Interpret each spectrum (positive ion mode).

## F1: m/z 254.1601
large (>50%): 254.160 [C11H20N5O2+ precursor] | medium (15-50%): 195.112 [C10H15N2O2+ loss of CH5N3] | small (<15%): 98.058 / 112.074 / 167.117 [C9H15N2O+ loss of C2H5N3O] / 168.066 / 177.054 / 194.126 / 196.117 / 237.130
-> Likely formula C11H19N5O2 ([M+H]+, ion C11H20N5O2+). A better scan would help confirm this. Retention 0.9 min.
Chance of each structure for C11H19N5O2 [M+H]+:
- 41% Verpacamide A, NC(N)=NCCCC1NC(=O)C2CCCN2C1=O
- 59% none of these

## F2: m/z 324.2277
large (>50%): 146.060 [C9H8NO+] / 236.127 [C13H18NO3+ loss of C4H12N2] / 324.227 [C17H30N3O3+ precursor] | medium (15-50%): 128.048 [C9H6N+] / 137.059 [C8H9O2+] / 307.205 | small (<15%): 179.067 / 185.032 / 237.130 / 259.067
-> Ion formula probably C17H30N3O3+. Retention 1.0 min.

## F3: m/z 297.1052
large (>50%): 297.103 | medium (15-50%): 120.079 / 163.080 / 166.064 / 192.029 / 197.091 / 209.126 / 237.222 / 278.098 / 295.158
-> Composition C11H18N2NaO6+; not identified further. Another ion of the same compound would help confirm this. Retention 0.9 min.

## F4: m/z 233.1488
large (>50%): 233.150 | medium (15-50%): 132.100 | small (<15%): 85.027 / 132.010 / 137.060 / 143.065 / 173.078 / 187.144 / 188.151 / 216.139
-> Likely formula C10H20N2O4 ([M+H]+, ion C10H21N2O4+). Retention 1.0 min.

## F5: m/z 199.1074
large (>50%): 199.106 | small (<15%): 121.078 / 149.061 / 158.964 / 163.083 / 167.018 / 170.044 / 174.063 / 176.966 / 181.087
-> Ion formula probably C9H15N2O3+. Retention 1.0 min.

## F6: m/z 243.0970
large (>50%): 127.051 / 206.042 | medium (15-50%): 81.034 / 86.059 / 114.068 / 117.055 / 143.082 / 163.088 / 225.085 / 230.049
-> Ion formula probably C10H15N2O5+. A better scan would help confirm this. Retention 1.1 min.

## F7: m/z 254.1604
large (>50%): 195.112 [C10H15N2O2+ loss of CH5N3] / 254.160 [C11H20N5O2+ precursor] | small (<15%): 125.069 / 167.118 [C9H15N2O+ loss of C2H5N3O] / 194.128 [C10H16N3O+ loss of CH4N2O] / 196.113
-> Likely formula C11H19N5O2 ([M+H]+, ion C11H20N5O2+). Likely class: Carboxylic acids and derivatives. A better scan would help confirm this. Retention 1.0 min.
Chance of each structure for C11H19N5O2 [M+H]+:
- 41% Verpacamide A, NC(N)=NCCCC1NC(=O)C2CCCN2C1=O
- 59% none of these

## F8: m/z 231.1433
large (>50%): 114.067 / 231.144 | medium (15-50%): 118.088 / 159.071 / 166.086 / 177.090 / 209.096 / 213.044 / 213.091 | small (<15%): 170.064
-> Ion formula probably C9H19N4O3+. This spectrum alone may not be enough to confirm it. Retention 1.0 min.

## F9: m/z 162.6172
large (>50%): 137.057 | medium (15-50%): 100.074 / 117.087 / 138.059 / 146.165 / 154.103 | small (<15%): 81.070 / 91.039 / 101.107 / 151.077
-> Formula: undetermined. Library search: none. Retention 1.0 min.

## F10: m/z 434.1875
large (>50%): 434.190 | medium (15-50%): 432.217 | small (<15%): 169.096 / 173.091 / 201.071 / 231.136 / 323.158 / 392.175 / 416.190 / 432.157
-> Mass differences fit C2H2O to 392.175. Small ions: 173.091 C7H13N2O3+. Formula: undetermined. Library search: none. Retention 0.9 min.

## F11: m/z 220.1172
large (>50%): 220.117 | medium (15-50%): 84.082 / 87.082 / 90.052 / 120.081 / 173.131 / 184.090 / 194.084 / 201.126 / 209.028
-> Ion formula probably C9H18NO5+. Retention 0.9 min.

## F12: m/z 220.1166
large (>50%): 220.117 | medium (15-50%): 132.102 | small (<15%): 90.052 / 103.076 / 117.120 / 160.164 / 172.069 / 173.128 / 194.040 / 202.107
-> Ion formula probably C9H18NO5+. Retention 0.9 min.

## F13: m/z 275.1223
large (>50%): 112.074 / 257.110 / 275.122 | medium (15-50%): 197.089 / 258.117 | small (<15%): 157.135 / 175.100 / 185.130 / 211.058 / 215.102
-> Composition C11H19N2O6+; not identified further. A better scan would help confirm this. Retention 0.9 min.

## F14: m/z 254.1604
large (>50%): 195.112 [C10H15N2O2+ loss of CH5N3] / 254.161 [C11H20N5O2+ precursor] | small (<15%): 167.118 [C9H15N2O+ loss of C2H5N3O] / 178.087 / 190.059 / 194.123 / 196.113 / 207.089 / 221.054 / 236.060
-> Ion formula probably C11H20N5O2+. This spectrum alone may not be enough to confirm it. Retention 1.0 min.
Chance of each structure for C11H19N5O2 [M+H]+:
- 35% Verpacamide A, NC(N)=NCCCC1NC(=O)C2CCCN2C1=O
- 65% none of these

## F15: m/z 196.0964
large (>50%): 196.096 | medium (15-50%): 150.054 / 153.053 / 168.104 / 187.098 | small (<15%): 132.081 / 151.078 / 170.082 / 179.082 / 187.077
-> Likely formula C10H13NO3 ([M+H]+, ion C10H14NO3+). Retention 1.0 min.

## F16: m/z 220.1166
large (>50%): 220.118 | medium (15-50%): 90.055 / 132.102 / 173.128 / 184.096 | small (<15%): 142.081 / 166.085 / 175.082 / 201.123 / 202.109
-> Ion formula probably C9H18NO5+. Retention 0.9 min.

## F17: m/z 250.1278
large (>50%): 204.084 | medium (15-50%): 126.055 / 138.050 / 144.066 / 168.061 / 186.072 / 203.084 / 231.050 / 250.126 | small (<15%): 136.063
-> Formula: undetermined. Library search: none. Retention 0.9 min.

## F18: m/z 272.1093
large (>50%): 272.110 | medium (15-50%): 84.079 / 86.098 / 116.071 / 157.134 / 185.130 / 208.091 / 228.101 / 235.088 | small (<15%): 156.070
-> Ion formula probably C10H19NNaO6+. Another ion of the same compound would help confirm this. Retention 1.0 min.

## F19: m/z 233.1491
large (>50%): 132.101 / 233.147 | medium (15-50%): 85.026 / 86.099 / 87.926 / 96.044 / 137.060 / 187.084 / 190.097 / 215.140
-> Small ions: 132.101 C6H14NO2+. Ranked ion formulas (unconfirmed): C10H21N2O4+, score 0.35. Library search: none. Retention 1.1 min.

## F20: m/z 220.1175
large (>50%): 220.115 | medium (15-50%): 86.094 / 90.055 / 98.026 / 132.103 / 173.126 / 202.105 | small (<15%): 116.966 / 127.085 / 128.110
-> Small ions: 90.055 C3H8NO2+. Formula: undetermined. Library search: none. Retention 0.9 min.

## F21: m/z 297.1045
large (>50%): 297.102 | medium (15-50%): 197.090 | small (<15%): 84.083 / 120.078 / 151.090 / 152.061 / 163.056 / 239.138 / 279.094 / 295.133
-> Mass differences fit H2O to 279.094. Formula: undetermined. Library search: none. Retention 0.9 min.

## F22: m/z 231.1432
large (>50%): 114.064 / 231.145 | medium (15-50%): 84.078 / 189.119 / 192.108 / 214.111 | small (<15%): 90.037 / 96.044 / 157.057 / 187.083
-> Formula: undetermined. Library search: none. Retention 0.9 min.

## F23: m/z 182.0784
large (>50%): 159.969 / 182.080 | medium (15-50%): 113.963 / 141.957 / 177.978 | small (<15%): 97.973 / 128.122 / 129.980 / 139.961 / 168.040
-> Reads as inorganic or metal-containing ion. A better scan would help confirm this. Retention 1.1 min.

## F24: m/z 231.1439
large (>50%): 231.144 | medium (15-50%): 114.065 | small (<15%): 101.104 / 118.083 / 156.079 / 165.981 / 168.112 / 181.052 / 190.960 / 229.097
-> Small ions: 168.112 C8H14N3O+, 114.065 C4H8N3O+. Formula: undetermined. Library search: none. Retention 1.0 min.

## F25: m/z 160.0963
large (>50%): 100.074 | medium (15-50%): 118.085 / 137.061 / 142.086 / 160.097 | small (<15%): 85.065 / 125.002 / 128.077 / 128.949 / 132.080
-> Likely formula C7H13NO3 ([M+H]+, ion C7H14NO3+). Some main peaks are unassigned, so the spectrum may be mixed. Retention 1.1 min.

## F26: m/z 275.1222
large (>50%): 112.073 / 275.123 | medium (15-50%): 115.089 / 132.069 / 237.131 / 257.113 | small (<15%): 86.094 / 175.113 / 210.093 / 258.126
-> Composition C11H19N2O6+; not identified further. A better scan would help confirm this. Retention 0.8 min.

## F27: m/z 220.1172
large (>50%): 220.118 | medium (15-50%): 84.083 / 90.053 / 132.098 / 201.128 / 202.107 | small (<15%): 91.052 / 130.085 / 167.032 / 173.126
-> Ion formula probably C9H18NO5+. Retention 0.9 min.

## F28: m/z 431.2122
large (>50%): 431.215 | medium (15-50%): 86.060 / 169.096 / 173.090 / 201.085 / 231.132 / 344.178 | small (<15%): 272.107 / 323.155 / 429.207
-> Small ions: 86.060 C4H8NO+. Formula: undetermined. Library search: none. Retention 0.9 min.

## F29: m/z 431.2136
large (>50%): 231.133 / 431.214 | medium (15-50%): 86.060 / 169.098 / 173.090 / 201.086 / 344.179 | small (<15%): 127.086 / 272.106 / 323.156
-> Small ions: 127.086 C6H11N2O+, 86.060 C4H8NO+. Formula: undetermined. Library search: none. Retention 0.9 min.

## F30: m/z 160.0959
large (>50%): 100.075 [C5H10NO+ loss of C2H4O2] | medium (15-50%): 160.096 [C7H14NO3+ precursor] | small (<15%): 83.048 [C5H7O+ loss of C2H7NO2] / 107.947 / 114.131 / 130.085 [C6H12NO2+ loss of CH2O] / 137.019 / 142.085 [C7H12NO2+ loss of H2O] / 149.983 / 153.962
-> Likely formula C7H13NO3 ([M+H]+, ion C7H14NO3+). A better scan would help confirm this. Retention 1.1 min.
Chance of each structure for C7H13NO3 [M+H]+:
- 31% C2:0 N-Acyl 5-aminovaleric acid, CC(=O)NCCCCC(=O)O
- 69% none of these

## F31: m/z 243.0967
large (>50%): 127.051 [C5H7N2O2+] | medium (15-50%): 117.052 / 128.053 | small (<15%): 113.111 / 198.078 / 206.043 / 211.031 / 217.050 / 224.048 / 225.117
-> Ion formula probably C10H15N2O5+. Retention 1.1 min.
Chance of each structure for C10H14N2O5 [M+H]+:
- 34% Thymidine, Cc1cn(C2CC(O)C(CO)O2)c(=O)[nH]c1=O
- 66% none of these

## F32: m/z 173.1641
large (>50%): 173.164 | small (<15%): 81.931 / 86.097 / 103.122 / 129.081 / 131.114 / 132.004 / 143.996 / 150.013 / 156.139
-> Likely formula C9H20N2O ([M+H]+, ion C9H21N2O+). Retention 1.0 min.

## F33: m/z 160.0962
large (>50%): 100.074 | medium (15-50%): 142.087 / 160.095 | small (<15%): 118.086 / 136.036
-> Composition C7H14NO3+; not identified further. A better scan would help confirm this. Retention 1.1 min.

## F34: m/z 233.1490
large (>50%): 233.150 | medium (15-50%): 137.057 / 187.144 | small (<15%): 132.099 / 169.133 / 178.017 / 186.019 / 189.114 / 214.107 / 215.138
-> Mass differences fit H2O to 215.138, CH2O2 to 187.144, CH2O2 + H2O to 169.133. Small ions: 169.133 C9H17N2O+. Formula: undetermined. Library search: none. Retention 1.1 min.

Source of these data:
Source: Mus musculus
MS platform: maXis
Material: feces
Treatment: saline, Streptococcus
Dataset: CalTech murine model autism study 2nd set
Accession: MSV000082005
